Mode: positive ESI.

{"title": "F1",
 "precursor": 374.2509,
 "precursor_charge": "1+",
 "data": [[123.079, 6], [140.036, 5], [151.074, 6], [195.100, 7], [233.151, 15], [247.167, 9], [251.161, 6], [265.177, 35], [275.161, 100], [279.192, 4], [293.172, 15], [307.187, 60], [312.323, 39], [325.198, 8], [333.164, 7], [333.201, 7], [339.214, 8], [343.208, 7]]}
Likely formula C19H32O6 ([M+NH4]+, ion C19H36NO6+). tR 542 s.
Annotated peaks: 343.208 C18H31O6+ (loss of CH5N) | 339.214 C19H31O5+ (loss of H2O + NH3) | 325.198 C18H29O5+ (loss of CH7NO) | 307.187 C18H27O4+ (loss of CH9NO2) | 293.172 C17H25O4+ (loss of C2H11NO2) | 279.192 C17H27O3+ (loss of C2H9NO3) | 275.161 C17H23O3+ (loss of C2H13NO3) | 265.177 C16H25O3+ | 247.167 C16H23O2+ | 195.100 C11H15O3+ | 151.074 C9H11O2+ | 123.079 C8H11O+

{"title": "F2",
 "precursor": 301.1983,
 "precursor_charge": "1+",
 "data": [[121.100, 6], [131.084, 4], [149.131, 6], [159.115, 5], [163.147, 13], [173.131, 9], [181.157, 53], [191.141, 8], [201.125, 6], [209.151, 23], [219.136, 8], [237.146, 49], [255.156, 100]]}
Likely formula C16H28O5 ([M+H]+, ion C16H29O5+). tR 543 s.
Annotated peaks: 255.156 C14H23O4+ (loss of C2H6O) | 237.146 C14H21O3+ (loss of C2H8O2) | 219.136 C14H19O2+ (loss of C2H10O3) | 209.151 C13H21O2+ (loss of C3H8O3) | 201.125 C14H17O+ | 191.141 C13H19O+ | 181.157 C12H21O+ | 173.131 C13H17+ | 163.147 C12H19+ | 159.115 C12H15+ | 149.131 C11H17+ | 131.084 C10H11+ | 121.100 C9H13+

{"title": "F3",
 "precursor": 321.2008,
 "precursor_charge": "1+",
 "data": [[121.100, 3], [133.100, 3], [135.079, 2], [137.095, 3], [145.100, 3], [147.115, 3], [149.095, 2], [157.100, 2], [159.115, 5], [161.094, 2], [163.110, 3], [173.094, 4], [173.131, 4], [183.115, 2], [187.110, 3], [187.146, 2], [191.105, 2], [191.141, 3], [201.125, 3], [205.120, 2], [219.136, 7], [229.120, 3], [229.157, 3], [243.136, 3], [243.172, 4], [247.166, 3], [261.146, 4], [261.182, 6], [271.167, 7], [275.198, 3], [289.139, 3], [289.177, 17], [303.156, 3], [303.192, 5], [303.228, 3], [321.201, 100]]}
Composition C17H30NaO4+; not identified further. Another ion of the same compound would help confirm this. tR 548 s.
Annotated peaks: 321.201 C17H30NaO4+ (precursor) | 261.182 C17H25O2+ (loss of H5NaO2) | 247.166 C16H23O2+ (loss of CH7NaO2) | 243.172 C17H23O+ (loss of H7NaO3) | 229.157 C16H21O+ (loss of CH9NaO3) | 219.136 C14H19O2+ | 201.125 C14H17O+ | 191.141 C13H19O+ | 187.146 C14H19+ | 183.115 C14H15+ | 173.131 C13H17+ | 173.094 C12H13O+ | 163.110 C11H15O+ | 161.094 C11H13O+ | 159.115 C12H15+ | 157.100 C12H13+ | 149.095 C10H13O+ | 147.115 C11H15+ | 145.100 C11H13+ | 137.095 C9H13O+ | 135.079 C9H11O+ | 133.100 C10H13+ | 121.100 C9H13+

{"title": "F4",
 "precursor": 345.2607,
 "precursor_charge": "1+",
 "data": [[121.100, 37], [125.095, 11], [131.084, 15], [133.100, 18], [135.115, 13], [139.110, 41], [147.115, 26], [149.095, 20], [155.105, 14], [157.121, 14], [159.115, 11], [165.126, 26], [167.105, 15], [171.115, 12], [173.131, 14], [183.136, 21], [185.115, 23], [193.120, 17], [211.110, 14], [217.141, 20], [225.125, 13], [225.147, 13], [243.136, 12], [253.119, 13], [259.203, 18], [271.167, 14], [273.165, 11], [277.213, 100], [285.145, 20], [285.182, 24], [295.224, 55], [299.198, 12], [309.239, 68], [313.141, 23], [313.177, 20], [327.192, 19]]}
Likely formula C19H36O5 ([M+H]+, ion C19H37O5+). tR 549 s.
Annotated peaks: 309.239 C19H33O3+ (loss of 2 H2O) | 295.224 C18H31O3+ (loss of CH6O2) | 277.213 C18H29O2+ (loss of CH8O3) | 259.203 C18H27O+ (loss of CH10O4) | 217.141 C11H21O4+ | 185.115 C10H17O3+ | 183.136 C11H19O2+ | 173.131 C13H17+ | 171.115 C13H15+ | 167.105 C10H15O2+ | 165.126 C11H17O+ | 159.115 C12H15+ | 157.121 C9H17O2+ | 155.105 C9H15O2+ | 149.095 C10H13O+ | 147.115 C11H15+ | 139.110 C9H15O+ | 135.115 C10H15+ | 133.100 C10H13+ | 131.084 C10H11+ | 125.095 C8H13O+ | 121.100 C9H13+

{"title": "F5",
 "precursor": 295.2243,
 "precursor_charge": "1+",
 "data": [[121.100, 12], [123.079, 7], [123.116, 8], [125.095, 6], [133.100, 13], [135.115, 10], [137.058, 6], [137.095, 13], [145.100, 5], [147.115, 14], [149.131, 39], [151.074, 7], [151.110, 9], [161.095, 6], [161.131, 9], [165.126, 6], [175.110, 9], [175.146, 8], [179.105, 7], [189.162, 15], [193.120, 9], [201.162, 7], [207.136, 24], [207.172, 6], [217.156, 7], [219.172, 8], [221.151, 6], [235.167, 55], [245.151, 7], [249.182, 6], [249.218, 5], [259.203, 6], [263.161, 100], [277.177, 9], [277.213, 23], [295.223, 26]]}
Composition C18H31O3+; not identified further. tR 550 s.
Annotated peaks: 295.223 C18H31O3+ (precursor) | 277.213 C18H29O2+ (loss of H2O) | 259.203 C18H27O+ (loss of 2 H2O) | 249.218 C17H29O+ (loss of CH2O2) | 249.182 C16H25O2+ (loss of C2H6O) | 235.167 C15H23O2+ (loss of C3H8O) | 221.151 C14H21O2+ (loss of C4H10O) | 219.172 C15H23O+ (loss of C3H8O2) | 217.156 C15H21O+ (loss of C3H10O2) | 207.172 C14H23O+ (loss of C4H8O2) | 207.136 C13H19O2+ (loss of C5H12O) | 201.162 C15H21+ (loss of C3H10O3) | 193.120 C12H17O2+ | 189.162 C14H21+ | 179.105 C11H15O2+ | 175.146 C13H19+ | 165.126 C11H17O+ | 161.131 C12H17+ | 161.095 C11H13O+ | 151.110 C10H15O+ | 151.074 C9H11O2+ | 149.131 C11H17+ | 147.115 C11H15+ | 145.100 C11H13+ | 137.095 C9H13O+ | 137.058 C8H9O2+ | 135.115 C10H15+ | 133.100 C10H13+ | 125.095 C8H13O+ | 123.116 C9H15+ | 123.079 C8H11O+ | 121.100 C9H13+

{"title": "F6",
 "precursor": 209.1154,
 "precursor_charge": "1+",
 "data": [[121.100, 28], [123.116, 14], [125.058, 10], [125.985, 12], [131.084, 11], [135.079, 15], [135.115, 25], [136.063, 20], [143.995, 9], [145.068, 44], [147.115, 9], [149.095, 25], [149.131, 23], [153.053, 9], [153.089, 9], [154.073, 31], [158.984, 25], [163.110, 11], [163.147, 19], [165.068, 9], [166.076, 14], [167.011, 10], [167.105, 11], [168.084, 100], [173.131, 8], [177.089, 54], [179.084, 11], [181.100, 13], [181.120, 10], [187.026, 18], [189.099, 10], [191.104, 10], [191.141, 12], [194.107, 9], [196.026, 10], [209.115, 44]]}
Tentative composition C12H17O3+. tR 552 s.

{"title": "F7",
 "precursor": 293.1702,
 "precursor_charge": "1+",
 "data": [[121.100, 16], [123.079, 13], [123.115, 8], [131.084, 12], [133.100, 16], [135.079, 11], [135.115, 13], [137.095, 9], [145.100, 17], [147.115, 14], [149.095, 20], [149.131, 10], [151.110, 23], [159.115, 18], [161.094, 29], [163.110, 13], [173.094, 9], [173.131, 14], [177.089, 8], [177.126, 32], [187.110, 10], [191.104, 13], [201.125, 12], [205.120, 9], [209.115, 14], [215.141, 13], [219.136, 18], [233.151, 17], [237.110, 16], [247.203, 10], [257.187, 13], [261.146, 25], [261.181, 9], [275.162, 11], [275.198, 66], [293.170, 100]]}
Likely formula C15H26O4 ([M+Na]+, ion C15H26NaO4+). Another ion of the same compound would help confirm this. tR 552 s.
Annotated peaks: 293.170 C15H26NaO4+ (precursor) | 233.151 C15H21O2+ (loss of H5NaO2) | 219.136 C14H19O2+ (loss of CH7NaO2) | 215.141 C15H19O+ (loss of H7NaO3) | 209.115 C12H17O3+ (loss of C3H9NaO) | 205.120 C13H17O2+ (loss of C2H9NaO2) | 201.125 C14H17O+ (loss of CH9NaO3) | 191.104 C12H15O2+ | 187.110 C13H15O+ | 177.126 C12H17O+ | 173.131 C13H17+ | 173.094 C12H13O+ | 163.110 C11H15O+ | 161.094 C11H13O+ | 159.115 C12H15+ | 151.110 C10H15O+ | 149.131 C11H17+ | 149.095 C10H13O+ | 147.115 C11H15+ | 145.100 C11H13+ | 137.095 C9H13O+ | 135.115 C10H15+ | 135.079 C9H11O+ | 133.100 C10H13+ | 131.084 C10H11+ | 123.115 C9H15+ | 123.079 C8H11O+ | 121.100 C9H13+

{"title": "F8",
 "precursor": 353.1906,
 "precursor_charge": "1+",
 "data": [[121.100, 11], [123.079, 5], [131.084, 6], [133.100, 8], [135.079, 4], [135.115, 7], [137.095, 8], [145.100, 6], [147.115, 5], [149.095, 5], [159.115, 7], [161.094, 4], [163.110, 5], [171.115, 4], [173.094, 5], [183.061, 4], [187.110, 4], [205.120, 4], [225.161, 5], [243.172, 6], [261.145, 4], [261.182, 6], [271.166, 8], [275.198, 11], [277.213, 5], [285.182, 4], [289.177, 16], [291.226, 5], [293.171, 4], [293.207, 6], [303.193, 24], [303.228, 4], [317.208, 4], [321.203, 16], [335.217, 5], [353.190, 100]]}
Tentative composition C17H30NaO6+. Another ion of the same compound would help confirm this. tR 554 s.
Annotated peaks: 353.190 C17H30NaO6+ (precursor) | 293.171 C17H25O4+ (loss of H5NaO2) | 261.182 C17H25O2+ (loss of H5NaO4) | 261.145 C16H21O3+ (loss of CH9NaO3) | 187.110 C13H15O+ | 183.061 C7H12NaO4+ | 173.094 C12H13O+ | 171.115 C13H15+ | 163.110 C11H15O+ | 161.094 C11H13O+ | 159.115 C12H15+ | 149.095 C10H13O+ | 147.115 C11H15+ | 145.100 C11H13+ | 137.095 C9H13O+ | 135.115 C10H15+ | 135.079 C9H11O+ | 133.100 C10H13+ | 131.084 C10H11+ | 123.079 C8H11O+ | 121.100 C9H13+

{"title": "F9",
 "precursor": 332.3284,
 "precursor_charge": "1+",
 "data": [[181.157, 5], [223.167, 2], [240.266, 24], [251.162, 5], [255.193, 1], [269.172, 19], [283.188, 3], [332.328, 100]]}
Likely Benzyl-dimethyl-tetradecylammonium, CCCCCCCCCCCCCC[N+](C)(C)Cc1ccccc1 or a close isomer (C23H42N, [M]+). tR 554 s.

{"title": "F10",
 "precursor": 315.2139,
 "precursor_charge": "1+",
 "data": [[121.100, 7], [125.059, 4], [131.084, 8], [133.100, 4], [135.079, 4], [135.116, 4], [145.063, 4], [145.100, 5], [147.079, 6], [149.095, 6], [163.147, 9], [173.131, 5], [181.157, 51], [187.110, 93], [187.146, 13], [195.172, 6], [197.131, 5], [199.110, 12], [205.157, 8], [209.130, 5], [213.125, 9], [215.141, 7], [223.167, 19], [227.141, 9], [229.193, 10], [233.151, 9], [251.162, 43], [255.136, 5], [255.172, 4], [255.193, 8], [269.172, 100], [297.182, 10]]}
Likely formula C17H30O5 ([M+H]+, ion C17H31O5+). tR 555 s.
Annotated peaks: 269.172 C15H25O4+ (loss of C2H6O) | 255.193 C15H27O3+ (loss of C2H4O2) | 251.162 C15H23O3+ (loss of C2H8O2) | 233.151 C15H21O2+ (loss of C2H10O3) | 227.141 C16H19O+ (loss of CH12O4) | 223.167 C14H23O2+ (loss of C3H8O3) | 215.141 C15H19O+ | 213.125 C15H17O+ | 205.157 C14H21O+ | 199.110 C14H15O+ | 197.131 C15H17+ | 195.172 C13H23O+ | 187.146 C14H19+ | 181.157 C12H21O+ | 173.131 C13H17+ | 163.147 C12H19+ | 149.095 C10H13O+ | 147.079 C10H11O+ | 145.100 C11H13+ | 145.063 C10H9O+ | 135.116 C10H15+ | 135.079 C9H11O+ | 133.100 C10H13+ | 131.084 C10H11+ | 125.059 C7H9O2+ | 121.100 C9H13+

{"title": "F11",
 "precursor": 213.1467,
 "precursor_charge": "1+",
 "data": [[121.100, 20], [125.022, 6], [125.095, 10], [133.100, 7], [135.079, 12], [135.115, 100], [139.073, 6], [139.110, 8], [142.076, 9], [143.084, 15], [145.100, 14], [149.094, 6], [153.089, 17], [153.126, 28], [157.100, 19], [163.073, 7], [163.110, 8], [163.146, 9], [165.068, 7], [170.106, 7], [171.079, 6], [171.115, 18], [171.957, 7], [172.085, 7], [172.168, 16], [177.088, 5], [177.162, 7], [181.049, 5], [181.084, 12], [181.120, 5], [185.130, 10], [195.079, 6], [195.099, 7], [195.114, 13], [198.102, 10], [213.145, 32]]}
Likely formula C12H20O3 ([M+H]+, ion C12H21O3+). tR 555 s.
Annotated peaks: 213.145 C12H21O3+ (precursor) | 181.120 C11H17O2+ (loss of CH4O) | 163.110 C11H15O+ (loss of CH6O2) | 153.126 C10H17O+ (loss of C2H4O2) | 153.089 C9H13O2+ (loss of C3H8O) | 149.094 C10H13O+ (loss of C2H8O2) | 145.100 C11H13+ (loss of CH8O3) | 143.084 C11H11+ (loss of CH10O3) | 139.110 C9H15O+ (loss of C3H6O2) | 139.073 C8H11O2+ (loss of C4H10O) | 135.115 C10H15+ (loss of C2H6O3) | 135.079 C9H11O+ (loss of C3H10O2) | 133.100 C10H13+ (loss of C2H8O3) | 125.095 C8H13O+ (loss of C4H8O2) | 121.100 C9H13+ (loss of C3H8O3)

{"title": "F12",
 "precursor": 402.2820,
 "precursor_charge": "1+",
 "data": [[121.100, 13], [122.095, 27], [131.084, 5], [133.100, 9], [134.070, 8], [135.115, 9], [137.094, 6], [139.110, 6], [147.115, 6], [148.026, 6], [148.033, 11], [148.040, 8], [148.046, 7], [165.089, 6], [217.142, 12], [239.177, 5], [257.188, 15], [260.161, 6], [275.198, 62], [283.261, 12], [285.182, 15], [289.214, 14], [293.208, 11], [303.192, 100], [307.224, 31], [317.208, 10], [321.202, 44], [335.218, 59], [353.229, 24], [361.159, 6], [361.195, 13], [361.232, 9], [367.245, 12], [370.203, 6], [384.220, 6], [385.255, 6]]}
Tentative composition C21H40NO6+. tR 557 s.
Annotated peaks: 385.255 C21H37O6+ (loss of NH3) | 367.245 C21H35O5+ (loss of H2O + NH3) | 353.229 C20H33O5+ (loss of CH7NO) | 335.218 C20H31O4+ (loss of CH9NO2) | 321.202 C19H29O4+ (loss of C2H11NO2) | 317.208 C20H29O3+ (loss of CH11NO3) | 307.224 C19H31O3+ (loss of C2H9NO3) | 303.192 C19H27O3+ (loss of C2H13NO3) | 293.208 C18H29O3+ | 289.214 C19H29O2+ | 285.182 C19H25O2+ | 283.261 C18H35O2+ | 275.198 C18H27O2+ | 257.188 C18H25O+ | 239.177 C18H23+ | 217.142 C11H21O4+ | 165.089 C10H13O2+ | 147.115 C11H15+ | 139.110 C9H15O+ | 137.094 C9H13O+ | 135.115 C10H15+ | 133.100 C10H13+ | 131.084 C10H11+ | 121.100 C9H13+

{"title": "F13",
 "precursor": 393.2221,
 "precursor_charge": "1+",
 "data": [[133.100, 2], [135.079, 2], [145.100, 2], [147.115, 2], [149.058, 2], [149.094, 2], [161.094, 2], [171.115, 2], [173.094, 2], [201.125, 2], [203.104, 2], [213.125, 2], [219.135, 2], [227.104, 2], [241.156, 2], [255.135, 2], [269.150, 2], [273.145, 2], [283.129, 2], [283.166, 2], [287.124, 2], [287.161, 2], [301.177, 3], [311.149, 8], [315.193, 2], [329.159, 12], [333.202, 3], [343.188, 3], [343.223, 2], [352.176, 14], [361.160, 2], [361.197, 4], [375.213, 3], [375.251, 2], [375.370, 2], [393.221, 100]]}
Neutral losses: CH4O to 361.197, C2H4O2 to 333.202. Small ions: 171.115 C13H15+, 161.094 C11H13O+, 149.094 C10H13O+, 147.115 C11H15+, 145.100 C11H13+, 135.079 C9H11O+, 133.100 C10H13+. No confident formula. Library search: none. tR 558 s.

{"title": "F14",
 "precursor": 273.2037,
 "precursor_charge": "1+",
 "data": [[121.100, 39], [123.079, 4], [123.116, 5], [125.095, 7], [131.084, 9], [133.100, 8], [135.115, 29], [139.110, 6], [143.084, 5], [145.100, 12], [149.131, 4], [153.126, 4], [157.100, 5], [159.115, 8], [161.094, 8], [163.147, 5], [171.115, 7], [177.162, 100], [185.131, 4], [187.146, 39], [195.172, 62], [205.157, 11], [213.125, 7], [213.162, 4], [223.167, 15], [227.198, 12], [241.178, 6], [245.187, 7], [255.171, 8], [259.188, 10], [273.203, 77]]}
[M+H]+ of C15H28O4; a weak lead is 14-methoxy-14-oxotetradecanoic acid, COC(=O)CCCCCCCCCCCCC(=O)O or something close to it. Class: Fatty Acyls. tR 560 s.
Ranked candidates for C15H28O4 [M+H]+: 14-methoxy-14-oxotetradecanoic acid, COC(=O)CCCCCCCCCCCCC(=O)O, p=0.14 | Pentadecanedioic acid, O=C(O)CCCCCCCCCCCCCC(=O)O, p=0.05 | none of these, p=0.81
Annotated peaks: 273.203 C15H29O4+ (precursor) | 259.188 C14H27O4+ (loss of CH2) | 241.178 C14H25O3+ (loss of CH4O) | 227.198 C14H27O2+ (loss of CH2O2) | 223.167 C14H23O2+ (loss of CH6O2) | 205.157 C14H21O+ (loss of CH8O3) | 195.172 C13H23O+ (loss of C2H6O3) | 187.146 C14H19+ (loss of CH10O4) | 185.131 C14H17+ (loss of CH12O4) | 177.162 C13H21+ (loss of C2H8O4) | 171.115 C13H15+ | 163.147 C12H19+ | 159.115 C12H15+ | 157.100 C12H13+ | 153.126 C10H17O+ | 149.131 C11H17+ | 145.100 C11H13+ | 143.084 C11H11+ | 139.110 C9H15O+ | 135.115 C10H15+ | 133.100 C10H13+ | 131.084 C10H11+ | 125.095 C8H13O+ | 123.116 C9H15+ | 123.079 C8H11O+ | 121.100 C9H13+

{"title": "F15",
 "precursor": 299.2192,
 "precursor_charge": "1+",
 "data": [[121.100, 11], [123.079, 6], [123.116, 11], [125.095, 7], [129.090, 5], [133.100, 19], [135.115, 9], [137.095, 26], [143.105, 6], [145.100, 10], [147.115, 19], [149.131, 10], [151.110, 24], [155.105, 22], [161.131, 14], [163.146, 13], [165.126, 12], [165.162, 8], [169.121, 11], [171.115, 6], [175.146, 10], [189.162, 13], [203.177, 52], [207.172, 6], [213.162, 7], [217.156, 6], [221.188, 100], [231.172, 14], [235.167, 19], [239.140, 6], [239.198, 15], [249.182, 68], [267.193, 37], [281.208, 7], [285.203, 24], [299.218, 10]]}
A weak lead: FA 16:2;O2 methyl ester, C17H30O4, [M+H]+. tR 562 s.
Annotated peaks: 299.218 C17H31O4+ (precursor) | 285.203 C16H29O4+ (loss of CH2) | 281.208 C17H29O3+ (loss of H2O) | 267.193 C16H27O3+ (loss of CH4O) | 249.182 C16H25O2+ (loss of CH6O2) | 239.198 C15H27O2+ (loss of C2H4O2) | 235.167 C15H23O2+ (loss of C2H8O2) | 231.172 C16H23O+ (loss of CH8O3) | 221.188 C15H25O+ (loss of C2H6O3) | 217.156 C15H21O+ (loss of C2H10O3) | 213.162 C16H21+ (loss of CH10O4) | 207.172 C14H23O+ (loss of C3H8O3) | 203.177 C15H23+ (loss of C2H8O4) | 189.162 C14H21+ | 169.121 C10H17O2+ | 165.162 C12H21+ | 165.126 C11H17O+ | 163.146 C12H19+ | 161.131 C12H17+ | 155.105 C9H15O2+ | 151.110 C10H15O+ | 149.131 C11H17+ | 147.115 C11H15+ | 145.100 C11H13+ | 143.105 C8H15O2+ | 137.095 C9H13O+ | 135.115 C10H15+ | 133.100 C10H13+ | 129.090 C7H13O2+ | 125.095 C8H13O+ | 123.116 C9H15+ | 123.079 C8H11O+ | 121.100 C9H13+

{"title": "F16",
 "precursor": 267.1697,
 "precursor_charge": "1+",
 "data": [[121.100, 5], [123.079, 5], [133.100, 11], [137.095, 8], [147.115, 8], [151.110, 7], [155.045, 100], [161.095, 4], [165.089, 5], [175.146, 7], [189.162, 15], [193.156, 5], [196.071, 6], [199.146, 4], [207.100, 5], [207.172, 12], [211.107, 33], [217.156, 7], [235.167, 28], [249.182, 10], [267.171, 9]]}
Tentative composition C12H28O4P+. This spectrum alone may not be enough to confirm it. tR 563 s.
Ranked candidates for C12H27O4P [M+H]+: Tributyl phosphate, CCCCOP(=O)(OCCCC)OCCCC, p=0.29 | none of these, p=0.71
Annotated peaks: 267.171 C12H28O4P+ (precursor) | 211.107 C8H20O4P+ (loss of C4H8) | 155.045 C4H12O4P+ | 151.110 C10H15O+ | 147.115 C11H15+ | 137.095 C9H13O+ | 133.100 C10H13+ | 123.079 C8H11O+ | 121.100 C9H13+

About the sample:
Listed for the study as a whole: Synechococcus, environmental samples
Instrument: Orbitrap Fusion
Preparation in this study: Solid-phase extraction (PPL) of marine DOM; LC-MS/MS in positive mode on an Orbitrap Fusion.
Material: algal extract diluted in marine DOM
Method: positive mode MS2, Orbitrap Fusion
Data set: DOM Interlab-LCMS 2021 - lab20
Keywords: DOM, Inter-Lab study
